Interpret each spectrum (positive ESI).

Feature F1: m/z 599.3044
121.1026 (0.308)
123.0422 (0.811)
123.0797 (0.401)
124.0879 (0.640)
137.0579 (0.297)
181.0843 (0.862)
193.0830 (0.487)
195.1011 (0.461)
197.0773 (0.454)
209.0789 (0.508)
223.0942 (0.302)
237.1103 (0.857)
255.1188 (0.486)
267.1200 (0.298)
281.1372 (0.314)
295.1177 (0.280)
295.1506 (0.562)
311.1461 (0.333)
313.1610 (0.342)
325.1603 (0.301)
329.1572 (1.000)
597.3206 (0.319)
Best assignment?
No annotation. Eluted at 11.3 min.

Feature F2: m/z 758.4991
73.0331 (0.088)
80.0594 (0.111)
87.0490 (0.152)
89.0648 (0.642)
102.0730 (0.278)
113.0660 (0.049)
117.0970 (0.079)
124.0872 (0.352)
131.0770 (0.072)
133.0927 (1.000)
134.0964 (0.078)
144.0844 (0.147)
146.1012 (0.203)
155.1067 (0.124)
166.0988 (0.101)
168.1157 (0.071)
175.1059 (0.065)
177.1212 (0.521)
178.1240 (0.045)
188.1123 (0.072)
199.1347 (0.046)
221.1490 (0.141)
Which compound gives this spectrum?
Small ions: 155.1067 C9H15O2+, 124.0872 C6H10N3+. Eluted at 5.4 min.

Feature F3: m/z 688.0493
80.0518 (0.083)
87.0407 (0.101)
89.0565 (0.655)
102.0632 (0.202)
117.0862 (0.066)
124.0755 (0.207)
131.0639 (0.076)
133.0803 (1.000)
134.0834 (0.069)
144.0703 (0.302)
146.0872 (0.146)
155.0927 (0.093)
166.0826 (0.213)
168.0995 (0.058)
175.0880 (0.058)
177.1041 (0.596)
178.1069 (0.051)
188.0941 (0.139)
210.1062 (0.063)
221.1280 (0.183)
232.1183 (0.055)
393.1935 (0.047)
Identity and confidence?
Small ions: 155.0927 C6H11N4O+, 124.0755 C7H10NO+. Eluted at 5.1 min.

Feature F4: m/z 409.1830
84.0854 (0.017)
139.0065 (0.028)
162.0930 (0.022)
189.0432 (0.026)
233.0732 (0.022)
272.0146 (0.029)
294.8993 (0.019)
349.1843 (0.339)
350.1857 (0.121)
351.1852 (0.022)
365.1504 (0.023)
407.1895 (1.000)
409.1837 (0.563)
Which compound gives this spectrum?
The ion is C16H34KO9+. This ion alone may not settle the call. Eluted at 3.3 min.

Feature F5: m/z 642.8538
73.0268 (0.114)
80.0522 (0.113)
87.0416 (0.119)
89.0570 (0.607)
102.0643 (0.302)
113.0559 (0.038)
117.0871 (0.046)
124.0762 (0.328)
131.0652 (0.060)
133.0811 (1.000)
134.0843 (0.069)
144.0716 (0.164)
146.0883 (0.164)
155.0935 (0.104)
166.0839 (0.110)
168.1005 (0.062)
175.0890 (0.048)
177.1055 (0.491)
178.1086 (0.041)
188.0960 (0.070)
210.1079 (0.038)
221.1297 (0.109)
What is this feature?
Small ions: 155.0935 C6H11N4O+, 124.0762 C7H10NO+. Eluted at 5.2 min.

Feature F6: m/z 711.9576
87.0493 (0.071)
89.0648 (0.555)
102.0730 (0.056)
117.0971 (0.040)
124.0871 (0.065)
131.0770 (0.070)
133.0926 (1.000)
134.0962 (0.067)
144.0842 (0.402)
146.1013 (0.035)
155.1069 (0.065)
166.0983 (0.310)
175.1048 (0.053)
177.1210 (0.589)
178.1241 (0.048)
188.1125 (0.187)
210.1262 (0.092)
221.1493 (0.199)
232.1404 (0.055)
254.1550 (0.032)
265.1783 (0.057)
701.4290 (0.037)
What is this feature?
Small ions: 155.1069 C9H15O2+, 124.0871 C6H10N3+. Eluted at 4.8 min.

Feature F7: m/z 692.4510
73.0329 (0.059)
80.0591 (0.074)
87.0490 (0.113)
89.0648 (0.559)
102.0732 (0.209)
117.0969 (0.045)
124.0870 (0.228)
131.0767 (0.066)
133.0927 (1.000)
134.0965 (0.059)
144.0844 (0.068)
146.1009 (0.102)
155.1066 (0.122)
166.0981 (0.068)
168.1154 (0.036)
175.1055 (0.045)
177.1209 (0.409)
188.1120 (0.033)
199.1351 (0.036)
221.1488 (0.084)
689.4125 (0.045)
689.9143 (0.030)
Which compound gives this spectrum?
Small ions: 166.0981 C8H12N3O+, 155.1066 C9H15O2+, 124.0870 C6H10N3+. Eluted at 4.8 min.

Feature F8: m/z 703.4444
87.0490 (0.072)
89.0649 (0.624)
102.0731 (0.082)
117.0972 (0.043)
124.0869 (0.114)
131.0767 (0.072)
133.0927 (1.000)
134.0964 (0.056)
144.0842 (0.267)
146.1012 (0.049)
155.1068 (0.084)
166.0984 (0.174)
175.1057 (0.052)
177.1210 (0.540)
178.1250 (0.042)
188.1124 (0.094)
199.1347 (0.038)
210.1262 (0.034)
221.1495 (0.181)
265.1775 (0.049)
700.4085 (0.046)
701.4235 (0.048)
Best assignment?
Small ions: 155.1068 C9H15O2+, 124.0869 C6H10N3+. Eluted at 4.8 min.

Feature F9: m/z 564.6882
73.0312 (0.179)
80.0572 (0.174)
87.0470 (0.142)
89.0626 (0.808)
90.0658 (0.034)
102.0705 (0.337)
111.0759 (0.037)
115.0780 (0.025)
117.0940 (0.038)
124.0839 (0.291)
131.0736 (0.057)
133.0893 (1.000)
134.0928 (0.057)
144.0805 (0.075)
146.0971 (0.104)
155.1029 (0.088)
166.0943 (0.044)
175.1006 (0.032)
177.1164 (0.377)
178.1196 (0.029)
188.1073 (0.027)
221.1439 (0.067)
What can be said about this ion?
Small ions: 146.0971 C10H12N+, 144.0805 C10H10N+. Eluted at 4.9 min.

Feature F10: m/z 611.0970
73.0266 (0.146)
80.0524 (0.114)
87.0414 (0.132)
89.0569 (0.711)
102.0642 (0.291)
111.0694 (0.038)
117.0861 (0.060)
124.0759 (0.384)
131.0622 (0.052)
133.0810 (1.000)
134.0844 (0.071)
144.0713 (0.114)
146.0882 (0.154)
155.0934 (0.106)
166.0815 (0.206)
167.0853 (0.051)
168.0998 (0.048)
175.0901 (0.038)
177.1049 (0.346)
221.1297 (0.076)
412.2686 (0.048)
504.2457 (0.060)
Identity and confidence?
Small ions: 155.0934 C6H11N4O+, 124.0759 C7H10NO+. Eluted at 5.3 min.

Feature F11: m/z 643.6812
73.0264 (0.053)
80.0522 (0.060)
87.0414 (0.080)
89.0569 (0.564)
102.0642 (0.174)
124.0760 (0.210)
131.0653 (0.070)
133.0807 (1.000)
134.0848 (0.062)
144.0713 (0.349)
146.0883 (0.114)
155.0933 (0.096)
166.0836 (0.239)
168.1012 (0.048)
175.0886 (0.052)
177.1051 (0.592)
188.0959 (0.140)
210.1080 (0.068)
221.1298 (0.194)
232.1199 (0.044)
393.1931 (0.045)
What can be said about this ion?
Small ions: 155.0933 C6H11N4O+, 124.0760 C7H10NO+. Eluted at 5.0 min.

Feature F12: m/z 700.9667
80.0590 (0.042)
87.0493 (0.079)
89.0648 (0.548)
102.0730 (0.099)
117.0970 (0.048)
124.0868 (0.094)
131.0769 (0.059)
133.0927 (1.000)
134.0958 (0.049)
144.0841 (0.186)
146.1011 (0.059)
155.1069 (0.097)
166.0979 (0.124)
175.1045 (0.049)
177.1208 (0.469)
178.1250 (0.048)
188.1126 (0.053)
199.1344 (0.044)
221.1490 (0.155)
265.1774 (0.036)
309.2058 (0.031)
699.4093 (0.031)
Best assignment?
Small ions: 166.0979 C8H12N3O+, 155.1069 C9H15O2+, 124.0868 C6H10N3+. Eluted at 4.8 min.

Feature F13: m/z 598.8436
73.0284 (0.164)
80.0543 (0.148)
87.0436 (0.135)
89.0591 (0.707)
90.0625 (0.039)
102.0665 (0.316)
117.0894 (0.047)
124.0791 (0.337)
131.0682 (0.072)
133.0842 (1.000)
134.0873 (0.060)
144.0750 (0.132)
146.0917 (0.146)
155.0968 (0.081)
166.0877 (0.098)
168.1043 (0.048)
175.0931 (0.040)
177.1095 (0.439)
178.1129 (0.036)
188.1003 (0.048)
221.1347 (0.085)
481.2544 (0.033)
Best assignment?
Small ions: 102.0665 C3H8N3O+, 73.0284 C3H5O2+. Eluted at 5.2 min.

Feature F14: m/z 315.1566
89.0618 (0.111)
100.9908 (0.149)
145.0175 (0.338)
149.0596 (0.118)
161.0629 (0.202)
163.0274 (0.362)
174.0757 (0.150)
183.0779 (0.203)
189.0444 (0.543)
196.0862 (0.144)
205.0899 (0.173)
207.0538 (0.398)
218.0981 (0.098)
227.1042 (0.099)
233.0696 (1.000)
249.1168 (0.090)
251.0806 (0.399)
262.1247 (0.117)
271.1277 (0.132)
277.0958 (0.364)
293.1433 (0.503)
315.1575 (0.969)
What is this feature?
No confident match or formula. Eluted at 3.9 min.

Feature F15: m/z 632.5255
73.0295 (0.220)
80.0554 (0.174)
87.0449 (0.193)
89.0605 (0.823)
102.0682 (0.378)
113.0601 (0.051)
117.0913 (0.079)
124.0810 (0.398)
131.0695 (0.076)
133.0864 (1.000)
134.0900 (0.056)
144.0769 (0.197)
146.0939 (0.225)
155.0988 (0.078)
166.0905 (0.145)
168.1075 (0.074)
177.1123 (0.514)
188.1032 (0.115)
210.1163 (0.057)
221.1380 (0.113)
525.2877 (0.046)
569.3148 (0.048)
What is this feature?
Small ions: 144.0769 C5H10N3O2+, 133.0864 C6H13O3+, 117.0913 C6H13O2+, 113.0601 C6H9O2+. Eluted at 5.6 min.

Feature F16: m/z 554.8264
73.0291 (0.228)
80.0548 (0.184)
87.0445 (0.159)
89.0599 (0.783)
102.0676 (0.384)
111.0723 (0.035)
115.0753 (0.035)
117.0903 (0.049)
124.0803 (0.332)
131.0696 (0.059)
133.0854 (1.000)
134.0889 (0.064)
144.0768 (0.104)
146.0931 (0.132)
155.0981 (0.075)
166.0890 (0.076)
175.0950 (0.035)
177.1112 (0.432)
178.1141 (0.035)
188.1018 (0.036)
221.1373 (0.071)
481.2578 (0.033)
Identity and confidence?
Small ions: 146.0931 C5H12N3O2+, 144.0768 C5H10N3O2+, 89.0599 C4H9O2+, 87.0445 C4H7O2+. Eluted at 5.1 min.

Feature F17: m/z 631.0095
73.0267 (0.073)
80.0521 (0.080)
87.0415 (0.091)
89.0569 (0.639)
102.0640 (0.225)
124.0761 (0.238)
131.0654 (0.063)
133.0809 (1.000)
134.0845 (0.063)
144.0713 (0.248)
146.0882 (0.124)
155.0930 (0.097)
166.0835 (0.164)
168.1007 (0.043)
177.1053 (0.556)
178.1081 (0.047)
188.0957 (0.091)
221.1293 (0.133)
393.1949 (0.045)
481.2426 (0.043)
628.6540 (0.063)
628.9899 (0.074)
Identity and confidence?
Small ions: 155.0930 C6H11N4O+, 124.0761 C7H10NO+. Eluted at 5.0 min.

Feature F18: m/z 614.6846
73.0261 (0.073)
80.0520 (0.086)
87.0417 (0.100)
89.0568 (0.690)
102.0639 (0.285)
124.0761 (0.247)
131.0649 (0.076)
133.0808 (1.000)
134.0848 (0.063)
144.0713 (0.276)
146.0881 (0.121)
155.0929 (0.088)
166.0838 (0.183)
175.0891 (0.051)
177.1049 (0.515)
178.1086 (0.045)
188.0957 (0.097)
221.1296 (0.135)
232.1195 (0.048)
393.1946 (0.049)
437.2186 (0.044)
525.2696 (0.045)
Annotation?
Small ions: 155.0929 C6H11N4O+, 124.0761 C7H10NO+. Eluted at 5.0 min.

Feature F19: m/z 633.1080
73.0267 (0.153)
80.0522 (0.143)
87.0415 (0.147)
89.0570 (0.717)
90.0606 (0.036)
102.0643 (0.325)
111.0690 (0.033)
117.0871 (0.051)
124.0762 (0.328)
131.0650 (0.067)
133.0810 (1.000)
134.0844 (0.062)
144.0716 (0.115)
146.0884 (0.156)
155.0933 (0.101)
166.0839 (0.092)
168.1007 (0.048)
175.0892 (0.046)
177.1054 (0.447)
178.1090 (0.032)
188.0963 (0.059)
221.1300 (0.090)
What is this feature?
Small ions: 155.0933 C6H11N4O+, 124.0762 C7H10NO+. Eluted at 5.2 min.

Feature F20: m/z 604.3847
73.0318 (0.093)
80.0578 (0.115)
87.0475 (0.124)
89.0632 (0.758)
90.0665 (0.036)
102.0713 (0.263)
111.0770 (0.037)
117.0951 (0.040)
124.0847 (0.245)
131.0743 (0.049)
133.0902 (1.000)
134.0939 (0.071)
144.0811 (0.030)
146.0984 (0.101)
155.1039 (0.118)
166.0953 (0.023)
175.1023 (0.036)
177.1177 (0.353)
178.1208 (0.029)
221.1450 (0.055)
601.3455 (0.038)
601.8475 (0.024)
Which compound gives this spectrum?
Ion formula probably C34H54NO8+. This spectrum alone may not be enough to confirm it. Some main peaks are unassigned, so the spectrum may be mixed. Eluted at 4.6 min.

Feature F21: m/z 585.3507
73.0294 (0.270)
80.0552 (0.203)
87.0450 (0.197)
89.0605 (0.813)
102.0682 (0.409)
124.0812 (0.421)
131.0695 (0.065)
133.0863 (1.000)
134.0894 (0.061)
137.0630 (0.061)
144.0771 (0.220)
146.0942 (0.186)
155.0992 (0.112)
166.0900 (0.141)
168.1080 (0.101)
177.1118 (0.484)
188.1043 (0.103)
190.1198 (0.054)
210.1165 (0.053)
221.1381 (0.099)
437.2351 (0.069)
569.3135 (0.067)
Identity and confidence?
Small ions: 144.0771 C5H10N3O2+, 133.0863 C6H13O3+. Eluted at 5.7 min.

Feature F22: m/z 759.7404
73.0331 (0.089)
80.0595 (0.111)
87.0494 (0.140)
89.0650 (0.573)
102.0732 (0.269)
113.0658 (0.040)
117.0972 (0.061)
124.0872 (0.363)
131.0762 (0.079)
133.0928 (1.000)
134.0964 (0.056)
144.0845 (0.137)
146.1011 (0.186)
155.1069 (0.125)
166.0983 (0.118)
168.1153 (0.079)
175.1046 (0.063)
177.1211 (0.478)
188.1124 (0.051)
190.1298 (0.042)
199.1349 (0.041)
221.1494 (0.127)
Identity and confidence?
Small ions: 155.1069 C9H15O2+, 124.0872 C6H10N3+. Eluted at 5.4 min.

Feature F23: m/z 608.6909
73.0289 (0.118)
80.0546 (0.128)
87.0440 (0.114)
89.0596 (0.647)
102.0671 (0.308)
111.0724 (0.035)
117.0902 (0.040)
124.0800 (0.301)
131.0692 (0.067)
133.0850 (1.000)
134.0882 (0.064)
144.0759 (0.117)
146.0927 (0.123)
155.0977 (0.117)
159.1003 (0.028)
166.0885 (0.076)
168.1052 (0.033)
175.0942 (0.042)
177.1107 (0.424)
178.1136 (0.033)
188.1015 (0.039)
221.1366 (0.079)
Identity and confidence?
Small ions: 146.0927 C5H12N3O2+, 89.0596 C4H9O2+, 87.0440 C4H7O2+, 73.0289 C3H5O2+. Eluted at 5.0 min.

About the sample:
Sample origin: Homo sapiens
Instrument: maXis
Run details: material: feces (swab extract); method: C18 RP-UHPLC, positive ESI, Bruker maXis Impact HD; extract: 90% ethanol, resuspended in 50% methanol
Study: feeding study
